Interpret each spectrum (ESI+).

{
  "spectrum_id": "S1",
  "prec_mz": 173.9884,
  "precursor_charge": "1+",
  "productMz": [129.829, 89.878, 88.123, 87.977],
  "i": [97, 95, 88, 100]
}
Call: Likely inorganic or metal-containing ion. Confidence 0.65. Eluted at 11.6 min.

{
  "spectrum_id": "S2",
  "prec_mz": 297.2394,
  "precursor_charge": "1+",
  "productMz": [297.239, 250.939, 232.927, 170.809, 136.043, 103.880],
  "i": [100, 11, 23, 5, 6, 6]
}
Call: Likely inorganic or metal-containing ion. A better scan would help confirm this. Confidence 0.78. Eluted at 7.1 min.

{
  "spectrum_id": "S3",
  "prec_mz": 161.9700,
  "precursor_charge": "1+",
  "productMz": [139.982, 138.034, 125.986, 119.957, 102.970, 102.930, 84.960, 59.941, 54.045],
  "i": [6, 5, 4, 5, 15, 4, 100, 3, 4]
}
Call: Likely inorganic or metal-containing ion. Confidence 0.80. Eluted at 0.2 min.

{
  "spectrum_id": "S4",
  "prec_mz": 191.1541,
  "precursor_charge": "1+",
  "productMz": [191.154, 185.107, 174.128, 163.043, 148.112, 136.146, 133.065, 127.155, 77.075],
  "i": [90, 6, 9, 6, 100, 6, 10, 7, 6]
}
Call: Ion C12H19N2+, likely [M+H]+ of C12H18N2; structure open. A better scan would help confirm this. Confidence 0.87. Eluted at 6.6 min.

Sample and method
Acquired on: Q Exactive
Sample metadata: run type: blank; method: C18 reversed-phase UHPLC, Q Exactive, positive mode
Study: SEED - Rat Cecum
Tags: SEED, CMI, rat, cecum
Accession: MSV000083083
